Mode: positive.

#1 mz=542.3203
542.3220 <100>(C26H50NNaO7P+ precursor)  540.3725 <1>  485.2490 <1>  484.3058 <1>  484.2992 <1>  484.2513 <8>  483.3891 <1>  483.3393 <1>  483.3161 <1>  483.2498 <27>(C23H41NaO7P+ (C3H9N lost))  439.2188 <2>(C21H37NaO6P+ (C5H13NO lost))  339.2811 <1>  338.2802 <1>  337.2745 <7>  327.2018 <1>  272.9462 <1>  226.9508 <1>  220.9389 <1>
-> Likely formula C26H50NO7P ([M+Na]+, ion C26H50NNaO7P+). Retention 1.0 min.

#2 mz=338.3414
338.3420 <100>(C22H44NO+ precursor)  322.3214 <14>  321.3136 <45>(C22H41O+ (NH3 lost))  304.3074 <4>  303.3029 <30>(C22H39+ (H2O + NH3 lost))  296.2950 <7>(C19H38NO+ (C3H6 lost))  282.2828 <13>(C18H36NO+ (C4H8 lost))  272.9499 <6>  268.2703 <5>  261.2633 <7>  254.2485 <5>(C16H32NO+ (C6H12 lost))  226.2186 <13>(C14H28NO+ (C8H16 lost))  221.2234 <6>  219.2122 <6>  213.2047 <4>  212.1992 <5>(C13H26NO+ (C9H18 lost))  209.1883 <4>(C14H25O+ (C8H19N lost))  198.1900 <7>
-> A weak lead: FA 22:1 amide, C22H43NO, [M+H]+. Retention 1.5 min.

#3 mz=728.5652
712.5655 <9>  711.6142 <4>  711.5615 <37>  710.5583 <72>(C41H76NO8+ (H2O lost))  566.5161 <4>(C35H68NO4+ (C6H10O5 lost))  549.5059 <20>(C39H65O+ (C2H13NO8 lost))  548.5059 <49>(C35H66NO3+ (C6H12O6 lost))  532.5135 <4>(C35H66NO2+ (C6H12O7 lost))  531.4963 <6>  530.4919 <16>(C35H64NO2+ (C6H14O7 lost))  368.3132 <6>(C22H42NO3+)  295.2833 <4>  294.2781 <9>(C19H36NO+)  277.2716 <18>  276.3129 <4>  276.2684 <100>(C19H34N+)  272.2580 <11>(C16H34NO2+)  259.2415 <11>(C19H31+)
-> Probably HexCer 35:2;O3, C41H77NO9, as [M+H]+. This ion alone may not settle the call. Retention 1.7 min.

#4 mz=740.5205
740.5222 <53>(C41H75NO8P+ precursor)  627.5200 <2>  602.5188 <2>  601.5082 <12>  600.5082 <42>  599.7120 <2>  599.5881 <3>  599.5042 <100>(C39H67O4+ (C2H8NO4P lost))  565.3003 <2>  478.2949 <2>  338.2761 <3>  337.2750 <7>(C21H37O3+)  307.2812 <3>  306.2827 <9>(C20H36NO+)  264.2396 <2>  263.2400 <10>(C18H31O+)  245.2249 <2>  226.9498 <3>
-> A weak lead: PE 36:4, C41H74NO8P, [M+H]+. Retention 2.0 min.

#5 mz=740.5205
740.5209 <51>(C41H75NO8P+ precursor)  602.5193 <1>  601.5478 <1>  601.5106 <11>  600.5723 <3>  600.5074 <45>  599.6013 <3>  599.5038 <100>(C39H67O4+ (C2H8NO4P lost))  478.2982 <1>  338.2734 <1>  337.2732 <7>(C21H37O3+)  307.2823 <2>  306.2788 <11>(C20H36NO+)  264.2381 <3>  263.2360 <12>(C18H31O+)  245.2260 <3>  207.1756 <1>
-> A weak lead: PE 36:4, C41H74NO8P, [M+H]+. Retention 2.1 min.

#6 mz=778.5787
778.5812 <100>(C43H81NNaO9+ precursor)  760.5625 <1>(C43H79NNaO8+ (H2O lost))  616.5223 <1>(C37H71NNaO4+ (C6H10O5 lost))  599.5090 <1>  520.3384 <3>  502.3295 <3>  496.3185 <1>  443.2520 <1>
-> Probably HexCer 37:2;O3, C43H81NO9, as [M+Na]+. This ion alone may not settle the call. Retention 2.1 min.

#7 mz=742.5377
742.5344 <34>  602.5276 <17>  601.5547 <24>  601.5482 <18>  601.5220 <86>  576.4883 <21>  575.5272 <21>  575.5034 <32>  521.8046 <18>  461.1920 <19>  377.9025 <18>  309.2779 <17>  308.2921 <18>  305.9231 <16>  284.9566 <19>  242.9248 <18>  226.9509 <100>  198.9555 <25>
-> Best ion formula, uncertain: C41H77NO8P+. This scan alone may not settle the call. Some main peaks are unassigned, so the spectrum may be mixed. Retention 2.5 min.

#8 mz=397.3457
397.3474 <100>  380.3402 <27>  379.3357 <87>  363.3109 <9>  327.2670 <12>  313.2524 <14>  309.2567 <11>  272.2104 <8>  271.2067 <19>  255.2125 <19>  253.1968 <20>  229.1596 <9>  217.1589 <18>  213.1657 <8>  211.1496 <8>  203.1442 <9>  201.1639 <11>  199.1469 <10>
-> Candidate ion formulas, none certain: C28H45O+ (score 0.51, explains 92%); C23H45N2O3+ (score 0.44, explains 71%). Under C28H45O+: fragment formulas: 379.3357 C28H43+, 327.2670 C23H35O+, 313.2524 C22H33O+, 309.2567 C23H33+, 271.2067 C19H27O+, 255.2125 C19H27+, 253.1968 C19H25+, 229.1596 C16H21O+, 217.1589 C15H21O+, 213.1657 C16H21+, 211.1496 C16H19+, 203.1442 C14H19O+, 201.1639 C15H21+, 199.1469 C15H19+. Retention 2.6 min.

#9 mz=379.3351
379.3356 <100>(C28H43+ precursor)  377.3216 <55>  310.2614 <6>  309.2594 <27>(C23H33+ (C5H10 lost))  295.2478 <9>  254.1972 <9>  253.1952 <28>(C19H25+ (C9H18 lost))  239.1775 <12>(C18H23+ (C10H20 lost))  227.1751 <4>  225.1632 <7>(C17H21+ (C11H22 lost))  215.1791 <5>(C16H23+ (C12H20 lost))  214.1658 <4>  213.1637 <4>(C16H21+ (C12H22 lost))  211.1438 <4>  199.1498 <15>(C15H19+ (C13H24 lost))  197.1330 <8>(C15H17+ (C13H26 lost))  196.1253 <5>  195.1256 <4>
-> Best ion formula, uncertain: C28H43+. Retention 2.6 min.

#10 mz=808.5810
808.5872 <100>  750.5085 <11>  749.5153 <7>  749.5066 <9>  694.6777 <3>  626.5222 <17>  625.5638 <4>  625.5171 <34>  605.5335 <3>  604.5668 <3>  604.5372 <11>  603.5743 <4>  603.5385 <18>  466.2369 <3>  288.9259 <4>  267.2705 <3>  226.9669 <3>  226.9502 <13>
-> Losses from the precursor: C3H9N to 749.5066. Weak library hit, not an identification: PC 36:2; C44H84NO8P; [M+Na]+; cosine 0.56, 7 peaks. Retention 2.9 min.

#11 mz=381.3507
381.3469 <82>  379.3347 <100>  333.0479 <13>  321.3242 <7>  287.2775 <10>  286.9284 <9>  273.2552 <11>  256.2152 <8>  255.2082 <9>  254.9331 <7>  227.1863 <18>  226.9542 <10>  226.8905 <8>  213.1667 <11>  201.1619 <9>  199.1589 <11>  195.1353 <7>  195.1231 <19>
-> Candidate ion formulas, none certain: C23H45N2O2+ (score 0.25, explains 47%). Retention 3.0 min.

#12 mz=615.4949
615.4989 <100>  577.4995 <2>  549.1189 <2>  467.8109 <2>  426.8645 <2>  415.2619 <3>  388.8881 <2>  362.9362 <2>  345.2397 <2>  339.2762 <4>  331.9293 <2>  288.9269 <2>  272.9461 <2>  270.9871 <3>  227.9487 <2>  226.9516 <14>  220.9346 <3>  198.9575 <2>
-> Best ion formula, uncertain: C37H68NaO5+. This ion alone may not settle the call. Retention 3.5 min.

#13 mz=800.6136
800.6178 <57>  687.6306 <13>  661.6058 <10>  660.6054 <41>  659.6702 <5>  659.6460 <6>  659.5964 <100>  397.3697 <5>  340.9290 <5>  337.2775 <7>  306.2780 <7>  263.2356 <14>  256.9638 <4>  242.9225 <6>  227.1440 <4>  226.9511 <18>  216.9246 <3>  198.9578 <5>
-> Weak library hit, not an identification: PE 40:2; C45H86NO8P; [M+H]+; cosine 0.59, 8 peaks. Retention 4.6 min.

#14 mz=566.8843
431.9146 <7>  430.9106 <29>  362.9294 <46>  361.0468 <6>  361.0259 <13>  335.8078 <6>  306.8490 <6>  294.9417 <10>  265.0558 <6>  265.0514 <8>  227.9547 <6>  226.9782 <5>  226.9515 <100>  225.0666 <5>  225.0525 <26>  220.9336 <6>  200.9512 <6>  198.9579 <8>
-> Likely inorganic or metal-containing ion. Retention 8.6 min.

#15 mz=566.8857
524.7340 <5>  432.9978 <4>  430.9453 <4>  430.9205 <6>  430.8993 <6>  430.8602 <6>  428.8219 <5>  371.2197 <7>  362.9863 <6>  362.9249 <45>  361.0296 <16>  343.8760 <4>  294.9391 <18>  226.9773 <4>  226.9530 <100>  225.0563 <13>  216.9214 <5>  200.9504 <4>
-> Likely inorganic or metal-containing ion. Retention 9.0 min.

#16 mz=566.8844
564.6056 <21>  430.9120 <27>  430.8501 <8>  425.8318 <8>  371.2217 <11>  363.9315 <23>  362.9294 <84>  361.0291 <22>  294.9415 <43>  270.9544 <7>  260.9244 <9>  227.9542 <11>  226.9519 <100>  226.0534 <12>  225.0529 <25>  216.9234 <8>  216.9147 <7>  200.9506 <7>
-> Likely inorganic or metal-containing ion. Retention 9.2 min.

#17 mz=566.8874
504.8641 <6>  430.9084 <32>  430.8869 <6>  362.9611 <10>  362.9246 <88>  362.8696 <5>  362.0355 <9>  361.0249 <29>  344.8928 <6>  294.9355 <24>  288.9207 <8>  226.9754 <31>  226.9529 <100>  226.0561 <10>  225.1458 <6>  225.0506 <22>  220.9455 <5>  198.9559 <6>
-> Likely inorganic or metal-containing ion. Retention 10.2 min.

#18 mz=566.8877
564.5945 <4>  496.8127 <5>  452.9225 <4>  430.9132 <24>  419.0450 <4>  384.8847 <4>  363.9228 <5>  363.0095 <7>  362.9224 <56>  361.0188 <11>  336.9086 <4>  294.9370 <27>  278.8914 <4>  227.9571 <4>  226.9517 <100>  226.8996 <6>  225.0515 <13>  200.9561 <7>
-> Likely inorganic or metal-containing ion. Retention 10.3 min.

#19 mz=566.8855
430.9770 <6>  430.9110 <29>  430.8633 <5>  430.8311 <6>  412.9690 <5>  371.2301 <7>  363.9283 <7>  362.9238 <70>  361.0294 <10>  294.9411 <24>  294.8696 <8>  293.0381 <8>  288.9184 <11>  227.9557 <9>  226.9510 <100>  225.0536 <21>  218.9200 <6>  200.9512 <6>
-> Likely inorganic or metal-containing ion. Retention 10.5 min.

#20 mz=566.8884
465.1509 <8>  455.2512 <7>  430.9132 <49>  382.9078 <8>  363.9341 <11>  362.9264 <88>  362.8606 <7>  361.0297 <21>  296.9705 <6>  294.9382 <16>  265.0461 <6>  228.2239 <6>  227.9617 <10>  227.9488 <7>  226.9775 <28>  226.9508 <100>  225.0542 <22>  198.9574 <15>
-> Likely inorganic or metal-containing ion. Retention 11.1 min.

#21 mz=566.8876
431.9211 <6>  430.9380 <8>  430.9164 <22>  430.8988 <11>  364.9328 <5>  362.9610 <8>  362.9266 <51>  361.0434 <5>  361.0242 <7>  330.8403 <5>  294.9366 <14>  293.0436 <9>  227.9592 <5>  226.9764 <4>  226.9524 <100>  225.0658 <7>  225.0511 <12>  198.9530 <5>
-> Likely inorganic or metal-containing ion. Retention 11.7 min.

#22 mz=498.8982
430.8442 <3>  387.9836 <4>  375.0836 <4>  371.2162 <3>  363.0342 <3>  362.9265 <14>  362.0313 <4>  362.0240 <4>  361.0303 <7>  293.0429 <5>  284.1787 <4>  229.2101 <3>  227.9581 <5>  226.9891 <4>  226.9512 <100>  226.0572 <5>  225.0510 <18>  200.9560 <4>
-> Likely inorganic or metal-containing ion. Retention 11.8 min.

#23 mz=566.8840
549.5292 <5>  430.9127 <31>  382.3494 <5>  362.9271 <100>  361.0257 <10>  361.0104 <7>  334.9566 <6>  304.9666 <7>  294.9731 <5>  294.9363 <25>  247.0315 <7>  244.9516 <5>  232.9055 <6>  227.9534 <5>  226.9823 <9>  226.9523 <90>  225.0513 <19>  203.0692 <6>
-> Likely inorganic or metal-containing ion. Retention 12.0 min.

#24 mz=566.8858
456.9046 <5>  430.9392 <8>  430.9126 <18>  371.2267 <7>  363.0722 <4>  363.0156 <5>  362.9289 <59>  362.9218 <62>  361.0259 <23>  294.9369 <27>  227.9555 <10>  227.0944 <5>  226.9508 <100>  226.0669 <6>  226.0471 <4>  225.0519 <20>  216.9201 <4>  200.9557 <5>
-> Likely inorganic or metal-containing ion. Retention 12.1 min.

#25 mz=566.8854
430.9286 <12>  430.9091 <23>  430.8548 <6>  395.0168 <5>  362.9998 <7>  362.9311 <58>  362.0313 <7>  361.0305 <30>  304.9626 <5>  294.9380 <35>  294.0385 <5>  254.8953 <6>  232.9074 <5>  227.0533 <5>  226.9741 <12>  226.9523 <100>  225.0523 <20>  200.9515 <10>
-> Likely inorganic or metal-containing ion. Retention 12.5 min.
